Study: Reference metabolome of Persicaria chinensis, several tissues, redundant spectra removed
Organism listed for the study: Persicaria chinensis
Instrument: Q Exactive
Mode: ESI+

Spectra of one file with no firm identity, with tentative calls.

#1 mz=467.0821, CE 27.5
strong (>30%): 153.0184 [C7H5O4+]
medium (5-30%): 143.0340 [C6H7O4+] 79.0186 [C5H3O+]
weak (<5%): 127.0392 [C6H7O3+] 125.0235
ID: [M+H-H2O]+ of C20H20O14; a weak lead is O=C(OCC1OC(OC(=O)c2cc(O)c(O)c(O)c2)C(O)C(O)C1O)c1cc(O)c(O)c(O)c1 or something close to it. (p = 0.57).
Ranked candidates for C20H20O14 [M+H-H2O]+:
- Hamamelitannin, O=C(OCC1OC(O)C(O)(COC(=O)c2cc(O)c(O)c(O)c2)C1O)c1cc(O)c(O)c(O)c1 (0.10)
- O=C(OCC1OC(O)C(OC(=O)c2cc(O)c(O)c(O)c2)C(O)C1O)c1cc(O)c(O)c(O)c1 (0.09)
- O=C(OCC1OC(OC(=O)c2cc(O)c(O)c(O)c2)C(O)C(O)C1O)c1cc(O)c(O)c(O)c1 (0.08)
- O=CC(O)C(O)C(OC(=O)c1cc(O)c(O)c(O)c1)C(O)COC(=O)c1cc(O)c(O)c(O)c1 (0.06)
- O=C(OCC1OC(O)C(O)C(OC(=O)c2cc(O)c(O)c(O)c2)C1O)c1cc(O)c(O)c(O)c1 (0.04)
- none of these (0.63)

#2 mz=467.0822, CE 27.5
strong (>30%): 153.0183 [C7H5O4+]
medium (5-30%): 143.0340 [C6H7O4+] 79.0185 [C5H3O+]
weak (<5%): 125.0236
ID: [M+H-H2O]+ of C20H20O14; a weak lead is O=C(OCC1OC(OC(=O)c2cc(O)c(O)c(O)c2)C(O)C(O)C1O)c1cc(O)c(O)c(O)c1 or something close to it. (p = 0.57).
Ranked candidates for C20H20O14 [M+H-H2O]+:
- Hamamelitannin, O=C(OCC1OC(O)C(O)(COC(=O)c2cc(O)c(O)c(O)c2)C1O)c1cc(O)c(O)c(O)c1 (0.10)
- O=C(OCC1OC(O)C(OC(=O)c2cc(O)c(O)c(O)c2)C(O)C1O)c1cc(O)c(O)c(O)c1 (0.09)
- O=C(OCC1OC(OC(=O)c2cc(O)c(O)c(O)c2)C(O)C(O)C1O)c1cc(O)c(O)c(O)c1 (0.08)
- O=CC(O)C(O)C(OC(=O)c1cc(O)c(O)c(O)c1)C(O)COC(=O)c1cc(O)c(O)c(O)c1 (0.06)
- O=C(OCC1OC(O)C(O)C(OC(=O)c2cc(O)c(O)c(O)c2)C1O)c1cc(O)c(O)c(O)c1 (0.04)
- none of these (0.63)

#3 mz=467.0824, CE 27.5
strong (>30%): 153.0184 [C7H5O4+]
medium (5-30%): 143.0340 [C6H7O4+] 127.0393 [C6H7O3+] 79.0186 [C5H3O+]
weak (<5%): 69.0344
ID: [M+H-H2O]+ of C20H20O14; a weak lead is O=C(OCC1OC(OC(=O)c2cc(O)c(O)c(O)c2)C(O)C(O)C1O)c1cc(O)c(O)c(O)c1 or something close to it. (p = 0.57).
Ranked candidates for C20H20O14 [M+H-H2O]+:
- Hamamelitannin, O=C(OCC1OC(O)C(O)(COC(=O)c2cc(O)c(O)c(O)c2)C1O)c1cc(O)c(O)c(O)c1 (0.10)
- O=C(OCC1OC(O)C(OC(=O)c2cc(O)c(O)c(O)c2)C(O)C1O)c1cc(O)c(O)c(O)c1 (0.09)
- O=C(OCC1OC(OC(=O)c2cc(O)c(O)c(O)c2)C(O)C(O)C1O)c1cc(O)c(O)c(O)c1 (0.08)
- O=CC(O)C(O)C(OC(=O)c1cc(O)c(O)c(O)c1)C(O)COC(=O)c1cc(O)c(O)c(O)c1 (0.06)
- O=C(OCC1OC(O)C(O)C(OC(=O)c2cc(O)c(O)c(O)c2)C1O)c1cc(O)c(O)c(O)c1 (0.04)
- none of these (0.63)

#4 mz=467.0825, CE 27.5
strong (>30%): 153.0184 [C7H5O4+]
medium (5-30%): 143.0341 [C6H7O4+] 79.0186 [C5H3O+]
weak (<5%): 125.0236
ID: [M+H-H2O]+ of C20H20O14; a weak lead is O=C(OCC1OC(OC(=O)c2cc(O)c(O)c(O)c2)C(O)C(O)C1O)c1cc(O)c(O)c(O)c1 or something close to it. (p = 0.57).
Ranked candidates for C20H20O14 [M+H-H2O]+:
- Hamamelitannin, O=C(OCC1OC(O)C(O)(COC(=O)c2cc(O)c(O)c(O)c2)C1O)c1cc(O)c(O)c(O)c1 (0.10)
- O=C(OCC1OC(O)C(OC(=O)c2cc(O)c(O)c(O)c2)C(O)C1O)c1cc(O)c(O)c(O)c1 (0.09)
- O=C(OCC1OC(OC(=O)c2cc(O)c(O)c(O)c2)C(O)C(O)C1O)c1cc(O)c(O)c(O)c1 (0.08)
- O=CC(O)C(O)C(OC(=O)c1cc(O)c(O)c(O)c1)C(O)COC(=O)c1cc(O)c(O)c(O)c1 (0.06)
- O=C(OCC1OC(O)C(O)C(OC(=O)c2cc(O)c(O)c(O)c2)C1O)c1cc(O)c(O)c(O)c1 (0.04)
- none of these (0.63)

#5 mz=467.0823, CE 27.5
strong (>30%): 153.0183 [C7H5O4+]
medium (5-30%): 143.0340 [C6H7O4+] 79.0185 [C5H3O+]
weak (<5%): 125.0234
ID: [M+H-H2O]+ of C20H20O14; a weak lead is O=C(OCC1OC(OC(=O)c2cc(O)c(O)c(O)c2)C(O)C(O)C1O)c1cc(O)c(O)c(O)c1 or something close to it. (p = 0.57).
Ranked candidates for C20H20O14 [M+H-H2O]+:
- Hamamelitannin, O=C(OCC1OC(O)C(O)(COC(=O)c2cc(O)c(O)c(O)c2)C1O)c1cc(O)c(O)c(O)c1 (0.10)
- O=C(OCC1OC(O)C(OC(=O)c2cc(O)c(O)c(O)c2)C(O)C1O)c1cc(O)c(O)c(O)c1 (0.09)
- O=C(OCC1OC(OC(=O)c2cc(O)c(O)c(O)c2)C(O)C(O)C1O)c1cc(O)c(O)c(O)c1 (0.08)
- O=CC(O)C(O)C(OC(=O)c1cc(O)c(O)c(O)c1)C(O)COC(=O)c1cc(O)c(O)c(O)c1 (0.06)
- O=C(OCC1OC(O)C(O)C(OC(=O)c2cc(O)c(O)c(O)c2)C1O)c1cc(O)c(O)c(O)c1 (0.04)
- none of these (0.63)

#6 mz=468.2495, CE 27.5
strong (>30%): 468.2497 [precursor] 163.0391 [C9H7O3+] 153.0183 [C7H5O4+] 147.0441 [C9H7O2+] 72.0816 [C4H10N+]
medium (5-30%): 322.2122 [C17H28N3O3+] 306.2181 [C17H28N3O2+] 305.1859 [C17H25N2O3+] 289.1909 [C17H25N2O2+] 234.1125 [C13H16NO3+] 218.1176 [C13H16NO2+] 154.0217 145.0287 [C9H5O2+] 139.1118 [C9H15O+] 135.0442 [C8H7O2+] 126.1280 [C8H16N+] 119.0495 [C8H7O+] 117.0337 [C8H5O+] 91.0549 [C7H7+] 81.0706 [C6H9+]
weak (<5%): 121.1017 [C9H13+] 89.1080 [C4H13N2+]
ID: Ion C26H34N3O5+, likely [M+H]+ of C26H33N3O5; structure open. (p = 0.80)

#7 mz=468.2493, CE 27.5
strong (>30%): 468.2497 [precursor] 204.1021 [C12H14NO2+] 177.0548 [C10H9O3+] 147.0441 [C9H7O2+] 145.0285 [C9H5O2+]
medium (5-30%): 322.2126 [C17H28N3O3+] 292.2021 [C16H26N3O2+] 248.1286 [C14H18NO3+] 234.1125 [C13H16NO3+] 149.0599 [C9H9O2+] 119.0495 [C8H7O+] 117.0339 [C8H5O+] 91.0549 [C7H7+] 89.0392 [C7H5+] 72.0816 [C4H10N+]
weak (<5%): 304.0535 129.1389 112.1123 [C7H14N+]
ID: [M+H]+ of C26H33N3O5; a weak lead is COc1cc(C=CC(=O)NCCCNCCCCNC(=O)C=Cc2ccc(O)cc2)ccc1O or something close to it. (p = 0.52).
Ranked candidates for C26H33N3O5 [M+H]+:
- COc1cc(C=CC(=O)N(CCCCN)CCCNC(=O)C=Cc2ccc(O)cc2)ccc1O (0.18)
- COc1cc(C=CC(=O)NCCCN(CCCCN)C(=O)C=Cc2ccc(O)cc2)ccc1O (0.10)
- COc1cc(C=CC(=O)NCCCCNCCCNC(=O)C=Cc2ccc(O)cc2)ccc1O (0.04)
- COc1cc(C=CC(=O)NCCCNCCCCNC(=O)C=Cc2ccc(O)cc2)ccc1O (0.04)
- none of these (0.64)

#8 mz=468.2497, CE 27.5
strong (>30%): 468.2498 [precursor] 204.1021 [C12H14NO2+] 177.0548 [C10H9O3+] 147.0441 [C9H7O2+] 145.0286 [C9H5O2+]
medium (5-30%): 322.2126 [C17H28N3O3+] 292.2023 [C16H26N3O2+] 234.1127 [C13H16NO3+] 184.0737 [C9H12O4+•] 149.0598 [C9H9O2+] 129.1387 [C7H17N2+] 119.0495 [C8H7O+] 117.0339 [C8H5O+] 112.1124 [C7H14N+] 91.0549 [C7H7+] 89.0393 [C7H5+] 86.0970 [C5H12N+] 72.0816 [C4H10N+]
weak (<5%): 275.1753 [C16H23N2O2+] 218.1182 [C13H16NO2+] 163.0393 [C9H7O3+] 146.1655 [C7H20N3+]
ID: [M+H]+ of C26H33N3O5; a weak lead is COc1cc(C=CC(=O)NCCCNCCCCNC(=O)C=Cc2ccc(O)cc2)ccc1O or something close to it. (p = 0.52).
Ranked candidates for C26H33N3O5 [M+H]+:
- COc1cc(C=CC(=O)N(CCCCN)CCCNC(=O)C=Cc2ccc(O)cc2)ccc1O (0.18)
- COc1cc(C=CC(=O)NCCCN(CCCCN)C(=O)C=Cc2ccc(O)cc2)ccc1O (0.10)
- COc1cc(C=CC(=O)NCCCCNCCCNC(=O)C=Cc2ccc(O)cc2)ccc1O (0.04)
- COc1cc(C=CC(=O)NCCCNCCCCNC(=O)C=Cc2ccc(O)cc2)ccc1O (0.04)
- none of these (0.64)
